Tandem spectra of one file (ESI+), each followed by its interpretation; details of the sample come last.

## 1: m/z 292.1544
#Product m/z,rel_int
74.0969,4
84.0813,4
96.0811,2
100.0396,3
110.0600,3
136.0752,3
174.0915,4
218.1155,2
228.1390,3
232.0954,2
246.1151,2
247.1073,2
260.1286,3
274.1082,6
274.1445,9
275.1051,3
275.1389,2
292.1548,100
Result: Best ion formula, uncertain: C16H22NO4+. Estimated probability 0.74. It comes off at 1.4 min.
Peak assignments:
74.0969 = C4H12N+
84.0813 = C5H10N+
96.0811 = C6H10N+ (C10H12O4 lost)
100.0396 = C4H6NO2+ (C12H16O2 lost)
110.0600 = C6H8NO+ (C10H14O3 lost)
136.0752 = C8H10NO+ (C8H12O3 lost)
174.0915 = C11H12NO+ (C5H10O3 lost)
228.1390 = C15H18NO+ (CH2O2 + H2O lost)
260.1286 = C15H18NO3+ (CH4O lost)
274.1445 = C16H20NO3+ (H2O lost)
292.1548 = precursor

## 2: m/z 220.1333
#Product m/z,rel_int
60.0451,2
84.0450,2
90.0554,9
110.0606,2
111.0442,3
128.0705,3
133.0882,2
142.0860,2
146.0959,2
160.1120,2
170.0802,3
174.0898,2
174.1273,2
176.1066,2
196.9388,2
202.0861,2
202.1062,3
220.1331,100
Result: Likely formula C13H17NO2 ([M+H]+, ion C13H18NO2+). Estimated probability 0.73. It comes off at 1.4 min.
Peak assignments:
60.0451 = C2H6NO+ (C11H12O lost)
84.0450 = C4H6NO+ (C9H12O lost)
90.0554 = C3H8NO2+ (C10H10 lost)
110.0606 = C6H8NO+ (C7H10O lost)
111.0442 = C6H7O2+ (C7H11N lost)
128.0705 = C6H10NO2+ (C7H8 lost)
142.0860 = C7H12NO2+ (C6H6 lost)
160.1120 = C11H14N+ (C2H4O2 lost)
220.1331 = precursor

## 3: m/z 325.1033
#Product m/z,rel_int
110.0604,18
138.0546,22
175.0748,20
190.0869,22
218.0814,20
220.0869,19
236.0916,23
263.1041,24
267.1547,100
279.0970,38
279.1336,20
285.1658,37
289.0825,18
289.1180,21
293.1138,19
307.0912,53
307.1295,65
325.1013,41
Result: Best ion formula, uncertain: C14H17N2O7+. A better scan would help confirm this. It comes off at 1.4 min.

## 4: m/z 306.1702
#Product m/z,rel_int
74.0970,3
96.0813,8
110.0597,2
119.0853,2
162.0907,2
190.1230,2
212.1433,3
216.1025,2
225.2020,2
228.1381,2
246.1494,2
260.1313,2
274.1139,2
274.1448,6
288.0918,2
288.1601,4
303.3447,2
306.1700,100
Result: Best ion formula, uncertain: C17H24NO4+. Estimated probability 0.78. It comes off at 1.5 min.
Peak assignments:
74.0970 = C4H12N+
96.0813 = C6H10N+
110.0597 = C6H8NO+ (C11H16O3 lost)
119.0853 = C9H11+ (C8H13NO4 lost)
190.1230 = C12H16NO+ (C5H8O3 lost)
212.1433 = C15H18N+ (C2H6O4 lost)
216.1025 = C13H14NO2+ (C4H10O2 lost)
246.1494 = C15H20NO2+ (C2H4O2 lost)
274.1448 = C16H20NO3+ (CH4O lost)
288.1601 = C17H22NO3+ (H2O lost)
306.1700 = precursor

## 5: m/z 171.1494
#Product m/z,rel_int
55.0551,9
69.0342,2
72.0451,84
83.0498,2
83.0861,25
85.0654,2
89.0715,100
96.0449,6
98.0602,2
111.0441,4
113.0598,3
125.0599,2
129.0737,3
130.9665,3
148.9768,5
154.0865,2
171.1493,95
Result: Likely formula C9H18N2O ([M+H]+, ion C9H19N2O+). Estimated probability 0.89. It comes off at 1.1 min.
Ranked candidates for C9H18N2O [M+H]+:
3-Cyclohexyl-1,1-dimethylurea, CN(C)C(=O)NC1CCCCC1 0.14
none of these 0.86
Peak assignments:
55.0551 = C4H7+ (C5H12N2O lost)
72.0451 = C3H6NO+ (C6H13N lost)
83.0861 = C6H11+ (C3H8N2O lost)
89.0715 = C3H9N2O+ (C6H10 lost)
171.1493 = precursor

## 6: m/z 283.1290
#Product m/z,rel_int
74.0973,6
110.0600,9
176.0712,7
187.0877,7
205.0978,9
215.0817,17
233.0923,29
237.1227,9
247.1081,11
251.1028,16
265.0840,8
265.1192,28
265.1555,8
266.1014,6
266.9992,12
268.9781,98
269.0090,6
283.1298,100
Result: Best ion formula, uncertain: C13H19N2O5+. It comes off at 1.3 min.

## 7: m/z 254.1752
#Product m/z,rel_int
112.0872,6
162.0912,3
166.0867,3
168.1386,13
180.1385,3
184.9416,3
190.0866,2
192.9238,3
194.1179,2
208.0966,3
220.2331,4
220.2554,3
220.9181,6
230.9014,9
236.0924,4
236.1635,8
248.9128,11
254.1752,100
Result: The ion is C14H24NO3+. Another ion of the same compound would help confirm this. It comes off at 1.3 min.

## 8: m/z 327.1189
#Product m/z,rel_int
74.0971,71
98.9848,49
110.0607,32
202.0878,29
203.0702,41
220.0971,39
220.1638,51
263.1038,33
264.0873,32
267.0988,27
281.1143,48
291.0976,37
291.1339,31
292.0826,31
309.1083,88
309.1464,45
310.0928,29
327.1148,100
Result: Best ion formula, uncertain: C14H19N2O7+. Estimated probability 0.61. It comes off at 1.4 min.
Peak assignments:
74.0971 = C4H12N+
110.0607 = C6H8NO+
202.0878 = C12H12NO2+ (C2H7NO5 lost)
203.0702 = C12H11O3+ (C2H8N2O4 lost)
220.0971 = C12H14NO3+ (C2H5NO4 lost)
263.1038 = C13H15N2O4+ (CH2O2 + H2O lost)
264.0873 = C13H14NO5+ (CH5NO2 lost)
267.0988 = C12H15N2O5+ (C2H4O2 lost)
281.1143 = C13H17N2O5+ (CH2O2 lost)
292.0826 = C14H14NO6+ (H2O + NH3 lost)
309.1083 = C14H17N2O6+ (H2O lost)
310.0928 = C14H16NO7+ (NH3 lost)

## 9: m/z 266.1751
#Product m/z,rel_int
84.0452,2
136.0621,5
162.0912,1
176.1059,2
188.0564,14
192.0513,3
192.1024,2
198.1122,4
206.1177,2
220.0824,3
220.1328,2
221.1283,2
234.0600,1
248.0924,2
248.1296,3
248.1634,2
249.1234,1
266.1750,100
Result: The ion is C15H24NO3+. A better scan would help confirm this. It comes off at 1.4 min.

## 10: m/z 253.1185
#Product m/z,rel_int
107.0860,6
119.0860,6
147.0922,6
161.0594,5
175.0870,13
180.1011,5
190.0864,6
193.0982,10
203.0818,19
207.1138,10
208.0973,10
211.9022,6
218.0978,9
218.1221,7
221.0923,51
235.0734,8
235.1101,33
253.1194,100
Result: Likely formula C12H16N2O4 ([M+H]+, ion C12H17N2O4+). Estimated probability 0.77. It comes off at 1.5 min.
Peak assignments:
107.0860 = C8H11+ (C4H6N2O4 lost)
119.0860 = C9H11+ (C3H6N2O4 lost)
147.0922 = C9H11N2+ (C3H6O4 lost)
161.0594 = C10H9O2+ (C2H8N2O2 lost)
175.0870 = C10H11N2O+ (C2H6O3 lost)
190.0864 = C11H12NO2+ (CH5NO2 lost)
193.0982 = C10H13N2O2+ (C2H4O2 lost)
203.0818 = C11H11N2O2+ (CH6O2 lost)
207.1138 = C11H15N2O2+ (CH2O2 lost)
208.0973 = C11H14NO3+ (CH3NO lost)
221.0923 = C11H13N2O3+ (CH4O lost)
253.1194 = precursor

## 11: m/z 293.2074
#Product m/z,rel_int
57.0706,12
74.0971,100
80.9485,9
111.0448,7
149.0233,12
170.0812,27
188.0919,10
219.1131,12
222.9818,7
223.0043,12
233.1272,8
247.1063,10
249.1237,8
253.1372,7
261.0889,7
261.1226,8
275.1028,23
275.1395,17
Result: Best ion formula, uncertain: C13H29N2O5+. Another ion of the same compound would help confirm this. It comes off at 1.2 min.

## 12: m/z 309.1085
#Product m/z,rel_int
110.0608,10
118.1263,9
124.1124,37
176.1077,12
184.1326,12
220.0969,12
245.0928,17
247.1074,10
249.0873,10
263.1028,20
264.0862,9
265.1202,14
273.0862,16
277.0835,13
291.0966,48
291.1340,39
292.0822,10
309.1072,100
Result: Likely formula C14H16N2O6 ([M+H]+, ion C14H17N2O6+). Estimated probability 0.75. It comes off at 1.1 min.
Ranked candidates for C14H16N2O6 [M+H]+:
Indicaxanthin, O=C([O-])C1=CC(=CC=[N+]2CCCC2C(=O)O)CC(C(=O)O)N1 0.15
O=CNC1=C(O)CC2C(=O)C(C(=O)O)C(O)N(C3CC3)C2=C1 0.03
none of these 0.82
Peak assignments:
110.0608 = C6H8NO+ (C8H9NO5 lost)
124.1124 = C8H14N+ (C6H3NO6 lost)
176.1077 = C11H14NO+ (C3H3NO5 lost)
220.0969 = C12H14NO3+ (C2H3NO3 lost)
245.0928 = C13H13N2O3+ (CH2O2 + H2O lost)
249.0873 = C12H13N2O4+ (C2H4O2 lost)
263.1028 = C13H15N2O4+ (CH2O2 lost)
265.1202 = C13H17N2O4+ (CO2 lost)
277.0835 = C13H13N2O5+ (CH4O lost)
292.0822 = C14H14NO6+ (NH3 lost)
309.1072 = precursor

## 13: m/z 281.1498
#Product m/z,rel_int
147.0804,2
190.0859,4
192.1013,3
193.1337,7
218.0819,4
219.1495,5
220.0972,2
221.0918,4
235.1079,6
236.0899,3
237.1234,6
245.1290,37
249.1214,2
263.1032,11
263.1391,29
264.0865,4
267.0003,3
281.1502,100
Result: The ion is C14H21N2O4+. A better scan would help confirm this. Estimated probability 0.93. It comes off at 1.4 min.
Peak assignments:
147.0804 = C10H11O+ (C4H10N2O3 lost)
193.1337 = C11H17N2O+ (C3H4O3 lost)
218.0819 = C12H12NO3+ (C2H9NO lost)
219.1495 = C13H19N2O+ (CH2O3 lost)
220.0972 = C12H14NO3+ (C2H7NO lost)
235.1079 = C12H15N2O3+ (C2H6O lost)
237.1234 = C12H17N2O3+ (C2H4O lost)
245.1290 = C14H17N2O2+ (2 H2O lost)
263.1391 = C14H19N2O3+ (H2O lost)
281.1502 = precursor

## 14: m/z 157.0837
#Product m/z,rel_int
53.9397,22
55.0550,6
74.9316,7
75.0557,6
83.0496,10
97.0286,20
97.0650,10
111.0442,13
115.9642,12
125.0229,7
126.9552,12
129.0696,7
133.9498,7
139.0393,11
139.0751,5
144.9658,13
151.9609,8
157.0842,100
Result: Fragments with one fitting formula: 111.0442 C6H7O2+, 97.0286 C5H5O2+, 83.0496 C5H7O+. No confident formula. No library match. It comes off at 1.5 min.

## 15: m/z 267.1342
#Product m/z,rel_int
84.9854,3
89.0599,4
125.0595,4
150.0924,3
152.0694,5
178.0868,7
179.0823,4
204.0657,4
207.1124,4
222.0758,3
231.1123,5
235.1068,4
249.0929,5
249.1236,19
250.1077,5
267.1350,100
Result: Best ion formula, uncertain: C13H19N2O4+. Estimated probability 0.72. It comes off at 1.1 min.
Peak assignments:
89.0599 = C4H9O2+ (C9H10N2O2 lost)
125.0595 = C7H9O2+ (C6H10N2O2 lost)
150.0924 = C9H12NO+ (C4H7NO3 lost)
178.0868 = C10H12NO2+ (C3H7NO2 lost)
179.0823 = C9H11N2O2+ (C4H8O2 lost)
204.0657 = C11H10NO3+ (C2H9NO lost)
249.1236 = C13H17N2O3+ (H2O lost)
250.1077 = C13H16NO4+ (NH3 lost)
267.1350 = precursor

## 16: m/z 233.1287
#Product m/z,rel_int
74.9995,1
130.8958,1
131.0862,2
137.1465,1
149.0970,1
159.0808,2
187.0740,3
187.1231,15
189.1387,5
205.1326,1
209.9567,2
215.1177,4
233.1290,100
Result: Likely formula C13H16N2O2 ([M+H]+, ion C13H17N2O2+). Estimated probability 0.73. It comes off at 1.4 min.
Peak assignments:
131.0862 = C10H11+ (C3H6N2O2 lost)
149.0970 = C10H13O+ (C3H4N2O lost)
159.0808 = C11H11O+ (C2H6N2O lost)
187.1231 = C12H15N2+ (CH2O2 lost)
189.1387 = C12H17N2+ (CO2 lost)
233.1290 = precursor

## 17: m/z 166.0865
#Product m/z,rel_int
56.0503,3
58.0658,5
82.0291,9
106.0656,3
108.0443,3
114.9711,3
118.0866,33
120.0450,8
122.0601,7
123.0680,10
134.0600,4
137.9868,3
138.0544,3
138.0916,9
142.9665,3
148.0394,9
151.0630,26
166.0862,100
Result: The ion is C9H12NO2+. Estimated probability 1.00. It comes off at 1.3 min.
Peak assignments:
56.0503 = C3H6N+ (C6H6O2 lost)
58.0658 = C3H8N+ (C6H4O2 lost)
82.0291 = C4H4NO+ (C5H8O lost)
106.0656 = C7H8N+ (C2H4O2 lost)
108.0443 = C6H6NO+ (C3H6O lost)
120.0450 = C7H6NO+ (C2H6O lost)
122.0601 = C7H8NO+ (C2H4O lost)
123.0680 = C7H9NO+•
134.0600 = C8H8NO+ (CH4O lost)
138.0916 = C8H12NO+ (CO lost)
151.0630 = C8H9NO2+•
166.0862 = precursor

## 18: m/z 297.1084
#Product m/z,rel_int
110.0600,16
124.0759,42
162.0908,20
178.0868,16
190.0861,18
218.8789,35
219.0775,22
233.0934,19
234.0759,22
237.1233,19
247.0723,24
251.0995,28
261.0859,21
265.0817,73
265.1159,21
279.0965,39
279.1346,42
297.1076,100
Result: Likely formula C13H16N2O6 ([M+H]+, ion C13H17N2O6+). It comes off at 1.3 min.

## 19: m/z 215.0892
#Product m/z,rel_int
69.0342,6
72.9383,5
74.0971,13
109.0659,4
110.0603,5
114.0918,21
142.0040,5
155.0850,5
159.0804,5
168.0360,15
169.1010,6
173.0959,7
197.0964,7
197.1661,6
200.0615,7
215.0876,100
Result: Fragments with one fitting formula: 110.0603 C6H8NO+. No confident formula. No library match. It comes off at 1.4 min.

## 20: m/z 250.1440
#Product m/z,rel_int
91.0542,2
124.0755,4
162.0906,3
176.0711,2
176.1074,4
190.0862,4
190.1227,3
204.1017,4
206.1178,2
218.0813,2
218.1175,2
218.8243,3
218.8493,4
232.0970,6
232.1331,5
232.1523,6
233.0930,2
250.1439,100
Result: Best ion formula, uncertain: C14H20NO3+. It comes off at 1.5 min.

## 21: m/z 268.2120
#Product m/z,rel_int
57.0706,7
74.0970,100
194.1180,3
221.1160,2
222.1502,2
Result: Best ion formula, uncertain: C12H30NO5+. Estimated probability 0.58. It comes off at 1.3 min.
Peak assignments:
57.0706 = C4H9+

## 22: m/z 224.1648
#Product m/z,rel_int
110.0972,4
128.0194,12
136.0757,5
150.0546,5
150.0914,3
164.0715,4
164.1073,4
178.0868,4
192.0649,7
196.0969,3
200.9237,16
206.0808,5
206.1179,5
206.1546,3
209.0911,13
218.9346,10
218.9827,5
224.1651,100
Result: Best ion formula, uncertain: C13H22NO2+. A better scan would help confirm this. It comes off at 1.2 min.

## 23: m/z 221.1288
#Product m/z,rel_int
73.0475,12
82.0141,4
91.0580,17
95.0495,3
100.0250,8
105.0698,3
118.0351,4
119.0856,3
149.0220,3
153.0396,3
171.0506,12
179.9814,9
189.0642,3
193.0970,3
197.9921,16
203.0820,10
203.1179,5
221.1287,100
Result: Best ion formula, uncertain: C12H17N2O2+. Another ion of the same compound would help confirm this. It comes off at 1.1 min.

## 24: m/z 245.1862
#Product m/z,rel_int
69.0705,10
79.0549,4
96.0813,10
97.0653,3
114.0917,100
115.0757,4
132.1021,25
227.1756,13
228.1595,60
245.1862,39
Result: [M+H]+ of C12H24N2O3, probably N-(6-aminohexanoyl)-6-aminohexanoic acid, NCCCCCC(=O)NCCCCCC(=O)O. Class: Fatty Acyls. Estimated probability 0.74. It comes off at 1.3 min.
Ranked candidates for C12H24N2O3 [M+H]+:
N-(6-aminohexanoyl)-6-aminohexanoic acid, NCCCCCC(=O)NCCCCCC(=O)O 0.74
none of these 0.26
Peak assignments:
69.0705 = C5H9+ (C7H16N2O3 lost)
79.0549 = C6H7+ (C6H18N2O3 lost)
96.0813 = C6H10N+ (C6H15NO3 lost)
114.0917 = C6H12NO+ from *C(=O)CCCCCN
115.0757 = C6H11O2+ from *CCCCCC(=O)O
132.1021 = C6H14NO2+ from *NCCCCCC(=O)O
227.1756 = C12H23N2O2+ (H2O lost)
228.1595 = C12H22NO3+ (NH3 lost)
245.1862 = precursor

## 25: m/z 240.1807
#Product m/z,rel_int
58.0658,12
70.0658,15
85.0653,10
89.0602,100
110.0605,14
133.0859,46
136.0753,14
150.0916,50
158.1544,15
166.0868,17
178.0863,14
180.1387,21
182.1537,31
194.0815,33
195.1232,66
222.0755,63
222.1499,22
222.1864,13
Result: Best ion formula, uncertain: C10H26NO5+. It comes off at 1.3 min.

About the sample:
Source given for the study: environmental samples
Acquired on: Q Exactive HF
Preparation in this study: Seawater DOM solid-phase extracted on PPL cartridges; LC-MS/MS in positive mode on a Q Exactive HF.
This injection: method: LC-MS/MS positive mode, Q Exactive HF; setting: ocean cast 43; extract: PPL solid-phase extraction; material: seawater dissolved organic matter
Title: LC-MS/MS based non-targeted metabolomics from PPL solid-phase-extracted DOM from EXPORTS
